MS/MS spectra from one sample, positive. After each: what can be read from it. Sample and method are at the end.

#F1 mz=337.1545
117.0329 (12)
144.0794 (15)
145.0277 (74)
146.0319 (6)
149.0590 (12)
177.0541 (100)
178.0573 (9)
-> [M+H]+ of C20H20N2O3, probably COc1cc(C=CC(=O)NCCc2c[nH]c3ccccc23)ccc1O. Estimated probability 0.75. Elutes at 5.2 min.
Peaks: m/z 117.0329 C8H5O+ | m/z 145.0277 C9H5O2+ | m/z 149.0590 C9H9O2+ (piece *C=Cc1ccc(O)c(OC)c1) | m/z 177.0541 C10H9O3+ feruloyl acylium
Structure candidates for C20H20N2O3 [M+H]+, most likely first: COc1cc(C=CC(=O)NCCc2c[nH]c3ccccc23)ccc1O 75% | not listed 25%

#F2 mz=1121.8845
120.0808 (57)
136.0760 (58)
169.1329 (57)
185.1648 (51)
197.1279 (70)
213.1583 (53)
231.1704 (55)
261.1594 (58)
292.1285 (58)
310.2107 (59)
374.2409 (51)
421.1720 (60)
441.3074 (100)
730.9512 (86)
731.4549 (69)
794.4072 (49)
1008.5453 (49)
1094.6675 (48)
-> Fragments with one fitting formula: 136.0760 C8H10NO+, 120.0808 C8H10N+. Commonly read as 136.0760 (tyrosine immonium), 120.0808 (phenylalanine immonium), though other structures fit. Elutes at 5.3 min.

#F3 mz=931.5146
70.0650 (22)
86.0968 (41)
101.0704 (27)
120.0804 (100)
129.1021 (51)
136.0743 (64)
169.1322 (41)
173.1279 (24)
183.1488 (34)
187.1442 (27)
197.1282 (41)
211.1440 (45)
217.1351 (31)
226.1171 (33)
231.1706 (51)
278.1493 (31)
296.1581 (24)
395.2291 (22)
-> Fragments with one fitting formula: 129.1021 C6H13N2O+, 120.0804 C8H10N+, 101.0704 C4H9N2O+, 86.0968 C5H12N+, 70.0650 C4H8N+. Commonly read as 120.0804 (phenylalanine immonium), 86.0968 (leucine or isoleucine immonium), 70.0650 (proline immonium), though other structures fit. Elutes at 5.4 min.

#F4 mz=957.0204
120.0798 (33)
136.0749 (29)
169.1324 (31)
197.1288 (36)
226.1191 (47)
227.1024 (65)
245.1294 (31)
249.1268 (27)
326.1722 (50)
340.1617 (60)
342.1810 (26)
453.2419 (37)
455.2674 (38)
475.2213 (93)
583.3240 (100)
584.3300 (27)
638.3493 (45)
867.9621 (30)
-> Fragments with one fitting formula: 120.0798 C8H10N+. Commonly read as 120.0798 (phenylalanine immonium), though other structures fit. Elutes at 5.4 min.

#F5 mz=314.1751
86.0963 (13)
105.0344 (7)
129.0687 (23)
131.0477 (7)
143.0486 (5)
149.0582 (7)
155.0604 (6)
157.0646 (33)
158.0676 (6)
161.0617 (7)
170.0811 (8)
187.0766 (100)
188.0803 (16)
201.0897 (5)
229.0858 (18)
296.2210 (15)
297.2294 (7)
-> Fragments with one fitting formula: 170.0811 C8H12NO3+, 129.0687 C10H9+, 86.0963 C5H12N+. Elutes at 5.4 min.

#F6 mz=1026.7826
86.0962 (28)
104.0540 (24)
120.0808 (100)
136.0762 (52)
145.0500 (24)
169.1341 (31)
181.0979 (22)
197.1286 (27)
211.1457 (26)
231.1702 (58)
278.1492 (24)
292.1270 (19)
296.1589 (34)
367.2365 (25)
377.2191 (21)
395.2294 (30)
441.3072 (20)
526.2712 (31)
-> Fragments with one fitting formula: 169.1341 C9H17N2O+, 136.0762 C8H10NO+, 120.0808 C8H10N+, 86.0962 C5H12N+. Commonly read as 136.0762 (tyrosine immonium), 120.0808 (phenylalanine immonium), 86.0962 (leucine or isoleucine immonium), though other structures fit. Elutes at 5.4 min.

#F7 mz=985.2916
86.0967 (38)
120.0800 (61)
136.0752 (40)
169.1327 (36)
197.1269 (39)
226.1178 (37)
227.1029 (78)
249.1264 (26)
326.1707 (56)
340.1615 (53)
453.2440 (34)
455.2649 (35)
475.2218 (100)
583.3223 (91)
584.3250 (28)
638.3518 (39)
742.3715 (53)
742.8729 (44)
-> Fragments with one fitting formula: 120.0800 C8H10N+, 86.0967 C5H12N+. Commonly read as 120.0800 (phenylalanine immonium), 86.0967 (leucine or isoleucine immonium), though other structures fit. Elutes at 5.5 min.

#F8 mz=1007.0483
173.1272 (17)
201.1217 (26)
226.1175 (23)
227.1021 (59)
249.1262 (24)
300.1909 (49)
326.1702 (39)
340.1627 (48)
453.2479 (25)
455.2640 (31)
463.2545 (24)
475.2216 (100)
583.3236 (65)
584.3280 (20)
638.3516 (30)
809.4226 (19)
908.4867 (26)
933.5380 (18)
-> Unassigned. Elutes at 5.5 min.

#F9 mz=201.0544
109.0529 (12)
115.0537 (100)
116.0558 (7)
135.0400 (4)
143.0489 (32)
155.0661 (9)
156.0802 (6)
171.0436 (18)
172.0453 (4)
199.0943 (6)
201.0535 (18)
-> The ion is C12H9O3+. Likely class: Benzodioxoles. Estimated probability 1.00. Elutes at 5.6 min.
Peaks: m/z 115.0537 C9H7+ (loss of C3H2O3) | m/z 143.0489 C10H7O+ (loss of C2H2O2) | m/z 171.0436 C11H7O2+ (loss of CH2O) | m/z 201.0535 precursor
Structure candidates, most likely first: Piperic Acid, O=C(O)C=CC=Cc1ccc2c(c1)OCO2 as [M+H-H2O]+ 30% | 4-(1,3-benzodioxol-5-ylmethylidene)cyclobut-2-en-1-one, O=C1C=CC1=Cc1ccc2c(c1)OCO2 as [M+H]+ 3% | not listed 67%

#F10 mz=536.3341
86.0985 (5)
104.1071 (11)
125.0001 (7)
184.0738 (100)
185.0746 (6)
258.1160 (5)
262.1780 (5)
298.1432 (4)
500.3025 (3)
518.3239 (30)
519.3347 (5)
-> Probably PC 18:1, C26H50NO8P, as [M+H]+. Estimated probability 0.86. Elutes at 5.8 min.
Peaks: m/z 104.1071 C5H14NO+ | m/z 125.0001 C2H6O4P+ | m/z 184.0738 C5H15NO4P+ | m/z 262.1780 C16H24NO2+ | m/z 518.3239 C26H49NO7P+ (loss of H2O)

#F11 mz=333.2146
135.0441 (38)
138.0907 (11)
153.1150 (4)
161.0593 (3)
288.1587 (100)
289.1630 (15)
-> Tentative composition C19H29N2O3+. Estimated probability 0.73. Elutes at 6.0 min.
Peaks: m/z 135.0441 C8H7O2+ | m/z 138.0907 C8H12NO+ | m/z 288.1587 C17H22NO3+ (loss of C2H7N)

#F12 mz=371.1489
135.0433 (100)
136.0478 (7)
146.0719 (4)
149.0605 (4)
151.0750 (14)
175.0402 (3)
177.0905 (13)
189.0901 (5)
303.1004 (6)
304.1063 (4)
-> [M+H]+ of C21H22O6; best candidate, uncertain: Kusunokinin, COc1ccc(CC2COC(=O)C2Cc2ccc3c(c2)OCO3)cc1OC. Estimated probability 0.68. Elutes at 6.0 min.
Peaks: m/z 135.0433 C8H7O2+ | m/z 151.0750 C9H11O2+ | m/z 177.0905 C11H13O2+ | m/z 189.0901 C12H13O2+ | m/z 303.1004 C20H15O3+ (loss of CH8O3)
Structure candidates for C21H22O6 [M+H]+, most likely first: Kusunokinin, COc1ccc(CC2COC(=O)C2Cc2ccc3c(c2)OCO3)cc1OC 68% | COc1ccc(CC2COC(=O)C2Cc2cccc3c2OCO3)cc1OC 4% | not listed 28%

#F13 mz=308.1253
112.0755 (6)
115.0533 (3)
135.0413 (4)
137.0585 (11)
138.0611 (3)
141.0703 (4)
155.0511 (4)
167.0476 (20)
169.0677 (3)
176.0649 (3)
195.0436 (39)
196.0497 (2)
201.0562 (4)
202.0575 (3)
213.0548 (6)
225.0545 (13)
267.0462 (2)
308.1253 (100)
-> [M+Na]+ of C17H19NO3, probably Piperine, O=C(C=CC=Cc1ccc2c(c1)OCO2)N1CCCCC1. Another ion of the same compound would help confirm this. Estimated probability 0.86. Elutes at 6.0 min.
Peaks: m/z 112.0755 C6H10NO+ (piece *C(=O)N1CCCCC1) | m/z 115.0533 C9H7+ | m/z 135.0413 C6H8NaO2+ | m/z 137.0585 C8H9O2+ | m/z 141.0703 C11H9+ | m/z 195.0436 C13H7O2+ | m/z 213.0548 C13H9O3+ (loss of C4H10NNa) | m/z 225.0545 C14H9O3+ (loss of C3H10NNa) | m/z 308.1253 precursor

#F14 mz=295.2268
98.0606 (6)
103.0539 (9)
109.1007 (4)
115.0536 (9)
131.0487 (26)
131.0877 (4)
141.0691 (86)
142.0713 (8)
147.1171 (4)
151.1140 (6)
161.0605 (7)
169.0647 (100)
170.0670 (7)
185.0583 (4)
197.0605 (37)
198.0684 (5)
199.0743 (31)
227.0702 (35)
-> Unassigned. Elutes at 6.3 min.

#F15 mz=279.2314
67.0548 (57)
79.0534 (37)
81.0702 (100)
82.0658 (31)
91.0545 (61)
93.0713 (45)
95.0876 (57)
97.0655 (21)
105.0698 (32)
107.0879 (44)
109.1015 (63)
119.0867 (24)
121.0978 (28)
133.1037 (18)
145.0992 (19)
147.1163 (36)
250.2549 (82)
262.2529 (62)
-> The ion is C18H31O2+. Elutes at 6.3 min.

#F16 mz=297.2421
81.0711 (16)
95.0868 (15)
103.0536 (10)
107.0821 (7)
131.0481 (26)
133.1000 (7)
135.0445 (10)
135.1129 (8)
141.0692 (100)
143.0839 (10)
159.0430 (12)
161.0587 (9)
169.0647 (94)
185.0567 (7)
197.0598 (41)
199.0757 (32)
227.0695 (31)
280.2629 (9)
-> Tentative composition C18H33O3+. Another ion of the same compound would help confirm this. Much of the strong signal is not assigned to this ion. Elutes at 6.4 min.

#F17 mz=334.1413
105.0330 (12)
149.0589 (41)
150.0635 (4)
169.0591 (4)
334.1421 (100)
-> [M+Na]+ of C19H21NO3; best candidate, uncertain: Piperettine, O=C(C=CC=CC=Cc1ccc2c(c1)OCO2)N1CCCCC1. Likely class: Benzodioxoles. Another ion of the same compound would help confirm this. Estimated probability 0.65. Elutes at 6.5 min.
Peaks: m/z 105.0330 C7H5O+ | m/z 149.0589 C9H9O2+ | m/z 334.1421 precursor

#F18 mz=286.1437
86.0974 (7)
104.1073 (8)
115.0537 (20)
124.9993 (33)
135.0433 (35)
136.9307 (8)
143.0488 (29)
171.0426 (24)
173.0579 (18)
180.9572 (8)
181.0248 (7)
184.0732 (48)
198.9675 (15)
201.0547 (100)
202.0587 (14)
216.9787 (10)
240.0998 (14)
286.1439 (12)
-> Fragments with one fitting formula: 115.0537 C9H7+, 104.1073 C5H14NO+. Elutes at 6.9 min.

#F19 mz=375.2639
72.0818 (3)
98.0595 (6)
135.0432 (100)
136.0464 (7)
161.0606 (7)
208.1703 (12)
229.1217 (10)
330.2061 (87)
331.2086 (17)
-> Likely formula C22H34N2O3 ([M+H]+, ion C22H35N2O3+). Estimated probability 0.77. Elutes at 7.0 min.
Peaks: m/z 98.0595 C5H8NO+ | m/z 135.0432 C8H7O2+ | m/z 208.1703 C13H22NO+ | m/z 229.1217 C15H17O2+ | m/z 330.2061 C20H28NO3+ (loss of C2H7N)

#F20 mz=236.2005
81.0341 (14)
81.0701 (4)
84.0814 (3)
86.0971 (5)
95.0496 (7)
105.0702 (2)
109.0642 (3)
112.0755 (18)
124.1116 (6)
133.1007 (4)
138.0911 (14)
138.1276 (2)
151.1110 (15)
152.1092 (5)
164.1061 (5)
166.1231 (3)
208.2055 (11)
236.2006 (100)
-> Probably FA 10:2 amide of piperidine, C15H25NO, as [M+H]+. Estimated probability 0.76. Elutes at 7.1 min.
Peaks: m/z 81.0341 C5H5O+ | m/z 81.0701 C6H9+ | m/z 84.0814 C5H10N+ | m/z 86.0971 C5H12N+ | m/z 95.0496 C6H7O+ | m/z 105.0702 C8H9+ | m/z 109.0642 C7H9O+ | m/z 112.0755 C6H10NO+ | m/z 124.1116 C8H14N+ | m/z 133.1007 C10H13+ | m/z 138.0911 C8H12NO+ (loss of C7H14) | m/z 138.1276 C9H16N+ (loss of C6H10O) | m/z 151.1110 C10H15O+ (loss of C5H11N) | m/z 164.1061 C10H14NO+ (loss of C5H12) | m/z 166.1231 C10H16NO+ (loss of C5H10) | m/z 208.2055 C14H26N+ (loss of CO) | m/z 236.2006 precursor

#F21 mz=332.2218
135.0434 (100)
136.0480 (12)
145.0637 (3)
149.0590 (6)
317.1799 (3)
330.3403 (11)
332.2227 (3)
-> Tentative composition C20H30NO3+. Estimated probability 0.86. Elutes at 7.1 min.
Peaks: m/z 135.0434 C8H7O2+ | m/z 149.0590 C9H9O2+ | m/z 332.2227 precursor

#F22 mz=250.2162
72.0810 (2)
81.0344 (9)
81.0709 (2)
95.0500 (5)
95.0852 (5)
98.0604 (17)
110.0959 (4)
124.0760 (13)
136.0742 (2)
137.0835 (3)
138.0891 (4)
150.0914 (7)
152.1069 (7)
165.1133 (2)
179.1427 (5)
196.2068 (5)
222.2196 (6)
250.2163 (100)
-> A weak lead: FA 12:2 amide of pyrrolidine, C16H27NO, [M+H]+. Estimated probability 0.68. Elutes at 7.4 min.
Peaks: m/z 72.0810 C4H10N+ | m/z 95.0852 C7H11+ | m/z 98.0604 C5H8NO+ | m/z 110.0959 C7H12N+ | m/z 124.0760 C7H10NO+ | m/z 137.0835 C8H11NO+• | m/z 150.0914 C9H12NO+ | m/z 152.1069 C9H14NO+ (loss of C7H14) | m/z 179.1427 C12H19O+ (loss of C4H9N) | m/z 250.2163 precursor

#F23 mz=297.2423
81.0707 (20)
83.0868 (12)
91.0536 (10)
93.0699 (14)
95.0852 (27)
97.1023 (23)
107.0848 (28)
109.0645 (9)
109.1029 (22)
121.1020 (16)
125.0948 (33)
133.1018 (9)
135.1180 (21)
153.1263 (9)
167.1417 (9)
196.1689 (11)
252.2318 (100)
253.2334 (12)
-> The ion is C18H33O3+. Elutes at 7.6 min.

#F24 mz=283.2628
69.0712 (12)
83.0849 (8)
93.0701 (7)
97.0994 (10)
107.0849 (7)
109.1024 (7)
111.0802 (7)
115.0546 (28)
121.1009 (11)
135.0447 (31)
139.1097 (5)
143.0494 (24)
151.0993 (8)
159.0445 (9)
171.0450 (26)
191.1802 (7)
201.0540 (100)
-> Tentative composition C18H35O2+. This spectrum alone may not be enough to confirm it. Much of the strong signal is not assigned to this ion. Elutes at 7.7 min.

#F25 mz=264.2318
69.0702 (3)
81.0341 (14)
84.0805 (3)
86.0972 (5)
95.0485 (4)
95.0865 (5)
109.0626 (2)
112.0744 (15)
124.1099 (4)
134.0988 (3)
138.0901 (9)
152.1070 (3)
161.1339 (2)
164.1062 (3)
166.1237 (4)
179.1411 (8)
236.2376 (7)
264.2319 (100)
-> A weak lead: FA 12:2 amide of piperidine, C17H29NO, [M+H]+. Estimated probability 0.73. Elutes at 7.9 min.
Peaks: m/z 69.0702 C5H9+ | m/z 81.0341 C5H5O+ | m/z 84.0805 C5H10N+ | m/z 86.0972 C5H12N+ | m/z 95.0485 C6H7O+ | m/z 112.0744 C6H10NO+ | m/z 138.0901 C8H12NO+ | m/z 152.1070 C9H14NO+ | m/z 164.1062 C10H14NO+ | m/z 236.2376 C16H30N+ (loss of CO) | m/z 264.2319 precursor

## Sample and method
Source given for the study: food metagenome
Mass spectrometer: maXis
Preparation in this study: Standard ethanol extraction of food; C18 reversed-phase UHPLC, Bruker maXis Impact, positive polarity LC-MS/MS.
Extract: ethanol
Method: C18 RP-UHPLC, maXis Impact, positive LC-MS/MS
Title: GFOP - Food - Plate13 complex
